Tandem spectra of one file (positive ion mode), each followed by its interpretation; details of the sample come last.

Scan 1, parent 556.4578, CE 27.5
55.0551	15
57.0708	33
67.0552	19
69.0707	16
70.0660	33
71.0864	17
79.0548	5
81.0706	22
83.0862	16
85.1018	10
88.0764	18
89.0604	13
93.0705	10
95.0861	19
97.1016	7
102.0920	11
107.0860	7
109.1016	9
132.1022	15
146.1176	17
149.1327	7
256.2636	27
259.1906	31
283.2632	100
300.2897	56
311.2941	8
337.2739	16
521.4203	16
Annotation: Ion formula probably C32H62NO6+. (p = 0.83).
Peak formulas, by exact mass: m/z 55.0551 C4H7+ | m/z 57.0708 C4H9+ | m/z 67.0552 C5H7+ | m/z 69.0707 C5H9+ | m/z 71.0864 C5H11+ | m/z 79.0548 C6H7+ | m/z 81.0706 C6H9+ | m/z 83.0862 C6H11+ | m/z 85.1018 C6H13+ | m/z 93.0705 C7H9+ | m/z 95.0861 C7H11+ | m/z 97.1016 C7H13+ | m/z 107.0860 C8H11+ | m/z 109.1016 C8H13+ | m/z 149.1327 C11H17+ | m/z 256.2636 C16H34NO+ | m/z 259.1906 C14H27O4+ | m/z 283.2632 C18H35O2+ | m/z 300.2897 C18H38NO2+ | m/z 311.2941 C20H39O2+ | m/z 337.2739 C21H37O3+ | m/z 521.4203 C32H57O5+ (loss of H2O + NH3)

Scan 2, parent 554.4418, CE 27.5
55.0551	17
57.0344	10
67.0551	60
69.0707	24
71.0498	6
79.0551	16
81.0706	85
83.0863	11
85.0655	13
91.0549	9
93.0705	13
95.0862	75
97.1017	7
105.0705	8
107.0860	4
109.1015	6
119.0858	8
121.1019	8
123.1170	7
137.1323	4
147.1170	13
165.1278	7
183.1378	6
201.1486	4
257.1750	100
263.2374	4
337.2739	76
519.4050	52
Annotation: Ion formula probably C32H60NO6+.
Peak formulas, by exact mass: m/z 55.0551 C4H7+ | m/z 57.0344 C3H5O+ | m/z 67.0551 C5H7+ | m/z 69.0707 C5H9+ | m/z 71.0498 C4H7O+ | m/z 79.0551 C6H7+ | m/z 81.0706 C6H9+ | m/z 83.0863 C6H11+ | m/z 85.0655 C5H9O+ | m/z 91.0549 C7H7+ | m/z 93.0705 C7H9+ | m/z 95.0862 C7H11+ | m/z 97.1017 C7H13+ | m/z 105.0705 C8H9+ | m/z 107.0860 C8H11+ | m/z 109.1015 C8H13+ | m/z 119.0858 C9H11+ | m/z 121.1019 C9H13+ | m/z 123.1170 C9H15+ | m/z 137.1323 C10H17+ | m/z 147.1170 C11H15+ | m/z 165.1278 C11H17O+ | m/z 183.1378 C11H19O2+ | m/z 201.1486 C11H21O3+ | m/z 257.1750 C14H25O4+ | m/z 263.2374 C18H31O+ | m/z 337.2739 C21H37O3+ | m/z 519.4050 C32H55O5+ (loss of H2O + NH3)

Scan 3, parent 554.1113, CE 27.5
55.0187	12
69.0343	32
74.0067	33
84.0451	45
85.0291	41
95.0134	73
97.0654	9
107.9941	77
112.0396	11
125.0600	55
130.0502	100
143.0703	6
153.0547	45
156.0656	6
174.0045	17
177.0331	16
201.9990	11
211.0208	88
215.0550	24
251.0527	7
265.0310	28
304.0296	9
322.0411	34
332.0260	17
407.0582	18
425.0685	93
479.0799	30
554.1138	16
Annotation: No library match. Formula candidates: C19H28N3O12S2+ (78% of fragment height). Neutral losses: C2H5NO2 to 479.0799, C5H7NO3 to 425.0685. Low-mass fragments fit 156.0656 C7H10NO3+, 153.0547 C8H9O3+, 143.0703 C7H11O3+, 130.0502 C5H8NO3+, 125.0600 C7H9O2+, 112.0396 C5H6NO2+, 97.0654 C6H9O+, 95.0134 C5H3O2+.

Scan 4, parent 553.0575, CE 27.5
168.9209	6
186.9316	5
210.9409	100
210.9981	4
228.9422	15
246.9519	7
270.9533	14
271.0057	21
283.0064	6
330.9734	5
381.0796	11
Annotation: Likely inorganic or metal-containing ion. (p = 0.80).

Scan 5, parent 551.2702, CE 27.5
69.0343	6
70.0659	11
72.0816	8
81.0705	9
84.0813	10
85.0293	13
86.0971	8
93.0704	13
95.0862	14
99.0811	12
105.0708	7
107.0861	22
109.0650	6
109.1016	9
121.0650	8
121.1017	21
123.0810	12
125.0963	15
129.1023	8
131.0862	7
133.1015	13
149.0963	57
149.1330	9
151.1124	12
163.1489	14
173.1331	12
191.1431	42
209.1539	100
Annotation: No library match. No confident formula. Low-mass fragments fit 173.1331 C13H17+, 163.1489 C12H19+, 151.1124 C10H15O+, 149.1330 C11H17+, 149.0963 C10H13O+, 133.1015 C10H13+, 131.0862 C10H11+, 129.1023 C6H13N2O+, 125.0963 C8H13O+, 123.0810 C8H11O+, 121.1017 C9H13+, 121.0650 C8H9O+, 109.1016 C8H13+, 109.0650 C7H9O+, 107.0861 C8H11+, 99.0811 C6H11O+, 93.0704 C7H9+, 84.0813 C5H10N+.

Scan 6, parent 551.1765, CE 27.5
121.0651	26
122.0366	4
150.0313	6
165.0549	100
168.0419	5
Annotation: Ion formula probably C26H31O13+. (p = 0.80).
Peak formulas, by exact mass: m/z 121.0651 C8H9O+ | m/z 165.0549 C9H9O3+

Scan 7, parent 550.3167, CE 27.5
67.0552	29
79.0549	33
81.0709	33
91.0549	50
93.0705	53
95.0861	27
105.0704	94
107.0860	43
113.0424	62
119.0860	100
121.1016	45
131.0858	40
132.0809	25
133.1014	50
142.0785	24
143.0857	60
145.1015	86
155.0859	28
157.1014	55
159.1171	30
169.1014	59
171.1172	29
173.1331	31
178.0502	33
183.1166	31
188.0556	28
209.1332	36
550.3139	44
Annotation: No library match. No confident formula. Low-mass fragments fit 173.1331 C13H17+, 171.1172 C13H15+, 169.1014 C13H13+, 159.1171 C12H15+, 157.1014 C12H13+, 155.0859 C12H11+, 145.1015 C11H13+, 143.0857 C11H11+, 133.1014 C10H13+, 132.0809 C9H10N+, 131.0858 C10H11+, 121.1016 C9H13+, 119.0860 C9H11+, 107.0860 C8H11+, 105.0704 C8H9+, 95.0861 C7H11+.

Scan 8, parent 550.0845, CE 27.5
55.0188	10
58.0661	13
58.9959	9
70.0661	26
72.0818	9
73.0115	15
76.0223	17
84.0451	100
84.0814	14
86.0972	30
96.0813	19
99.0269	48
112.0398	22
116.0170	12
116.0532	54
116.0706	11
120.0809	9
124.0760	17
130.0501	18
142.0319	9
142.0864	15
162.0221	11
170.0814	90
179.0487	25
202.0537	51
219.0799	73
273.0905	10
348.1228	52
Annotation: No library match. No confident formula. Low-mass fragments fit 170.0814 C8H12NO3+, 142.0864 C7H12NO2+, 130.0501 C5H8NO3+, 124.0760 C7H10NO+, 120.0809 C8H10N+, 116.0706 C5H10NO2+, 112.0398 C5H6NO2+, 96.0813 C6H10N+.

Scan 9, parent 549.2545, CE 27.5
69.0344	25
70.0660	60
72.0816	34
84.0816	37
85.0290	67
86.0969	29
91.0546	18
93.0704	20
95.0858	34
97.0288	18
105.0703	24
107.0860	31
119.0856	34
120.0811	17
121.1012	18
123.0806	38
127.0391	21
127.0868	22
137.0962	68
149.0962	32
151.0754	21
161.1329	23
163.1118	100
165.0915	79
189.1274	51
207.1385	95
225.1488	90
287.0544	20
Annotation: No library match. No confident formula. Neutral losses: C12H20O10 to 225.1488. Low-mass fragments fit 165.0915 C10H13O2+, 163.1118 C11H15O+, 161.1329 C12H17+, 149.0962 C10H13O+, 137.0962 C9H13O+, 127.0868 C6H11N2O+, 127.0391 C6H7O3+, 123.0806 C8H11O+, 121.1012 C9H13+, 120.0811 C8H10N+, 119.0856 C9H11+, 107.0860 C8H11+, 105.0703 C8H9+, 97.0288 C5H5O2+, 95.0858 C7H11+, 93.0704 C7H9+, 91.0546 C7H7+, 86.0969 C5H12N+, 85.0290 C4H5O2+. Commonly read as 120.0811 (phenylalanine immonium), 91.0546 (benzyl or tropylium), 86.0969 (leucine or isoleucine immonium), though other structures fit.

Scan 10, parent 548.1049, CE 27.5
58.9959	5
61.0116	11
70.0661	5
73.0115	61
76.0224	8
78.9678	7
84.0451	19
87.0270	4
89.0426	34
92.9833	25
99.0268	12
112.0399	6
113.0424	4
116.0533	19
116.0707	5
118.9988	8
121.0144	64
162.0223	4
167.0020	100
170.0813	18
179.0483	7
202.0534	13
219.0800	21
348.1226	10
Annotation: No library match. No confident formula. Low-mass fragments fit 170.0813 C8H12NO3+, 112.0399 C5H6NO2+.

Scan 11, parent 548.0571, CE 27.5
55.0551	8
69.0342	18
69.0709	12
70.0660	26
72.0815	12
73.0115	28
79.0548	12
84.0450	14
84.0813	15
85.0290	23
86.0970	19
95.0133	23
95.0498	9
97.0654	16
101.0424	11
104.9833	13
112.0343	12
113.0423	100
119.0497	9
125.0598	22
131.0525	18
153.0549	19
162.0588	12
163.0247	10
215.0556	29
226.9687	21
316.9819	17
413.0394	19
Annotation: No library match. No confident formula. Low-mass fragments fit 153.0549 C8H9O3+, 125.0598 C7H9O2+, 97.0654 C6H9O+, 95.0133 C5H3O2+, 86.0970 C5H12N+, 85.0290 C4H5O2+, 84.0813 C5H10N+, 79.0548 C6H7+. Commonly read as 86.0970 (leucine or isoleucine immonium), though other structures fit.

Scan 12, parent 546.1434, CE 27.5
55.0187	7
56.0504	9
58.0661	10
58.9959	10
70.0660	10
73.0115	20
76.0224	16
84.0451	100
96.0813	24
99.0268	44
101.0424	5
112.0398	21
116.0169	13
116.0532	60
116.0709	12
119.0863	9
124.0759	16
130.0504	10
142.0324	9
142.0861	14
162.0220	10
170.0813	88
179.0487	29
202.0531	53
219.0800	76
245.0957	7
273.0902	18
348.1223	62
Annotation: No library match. No confident formula. Low-mass fragments fit 170.0813 C8H12NO3+, 142.0861 C7H12NO2+, 130.0504 C5H8NO3+, 124.0759 C7H10NO+, 116.0709 C5H10NO2+, 112.0398 C5H6NO2+, 96.0813 C6H10N+.

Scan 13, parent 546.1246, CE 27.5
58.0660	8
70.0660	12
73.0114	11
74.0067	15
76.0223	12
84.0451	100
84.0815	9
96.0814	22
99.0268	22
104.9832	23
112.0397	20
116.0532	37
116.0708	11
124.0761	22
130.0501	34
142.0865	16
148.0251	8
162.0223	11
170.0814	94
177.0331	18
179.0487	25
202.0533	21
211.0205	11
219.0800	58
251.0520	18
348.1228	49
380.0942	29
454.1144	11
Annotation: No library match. No confident formula. Low-mass fragments fit 170.0814 C8H12NO3+, 142.0865 C7H12NO2+, 130.0501 C5H8NO3+, 124.0761 C7H10NO+, 116.0708 C5H10NO2+, 112.0397 C5H6NO2+.

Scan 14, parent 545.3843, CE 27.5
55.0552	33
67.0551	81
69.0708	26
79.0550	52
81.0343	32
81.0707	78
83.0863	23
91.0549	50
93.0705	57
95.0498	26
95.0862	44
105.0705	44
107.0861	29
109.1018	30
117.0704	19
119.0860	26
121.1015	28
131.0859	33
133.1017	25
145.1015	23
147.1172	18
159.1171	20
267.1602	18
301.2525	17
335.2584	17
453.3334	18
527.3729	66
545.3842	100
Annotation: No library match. No confident formula. Low-mass fragments fit 159.1171 C12H15+, 147.1172 C11H15+, 145.1015 C11H13+, 133.1017 C10H13+, 131.0859 C10H11+, 121.1015 C9H13+, 119.0860 C9H11+, 117.0704 C9H9+, 109.1018 C8H13+, 107.0861 C8H11+, 105.0705 C8H9+, 93.0705 C7H9+.

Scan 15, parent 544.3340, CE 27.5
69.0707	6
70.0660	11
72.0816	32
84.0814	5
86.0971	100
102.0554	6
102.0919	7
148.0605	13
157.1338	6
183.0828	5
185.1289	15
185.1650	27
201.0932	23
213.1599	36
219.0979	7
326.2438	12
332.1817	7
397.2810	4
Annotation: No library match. No confident formula. Low-mass fragments fit 157.1338 C8H17N2O+, 148.0605 C5H10NO4+, 102.0919 C5H12NO+, 102.0554 C4H8NO2+.

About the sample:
Species named by the depositors: Allium macrostemon
MS platform: Q Exactive
Study: Reference metabolome of Allium macrostemon, several tissues, redundant spectra removed
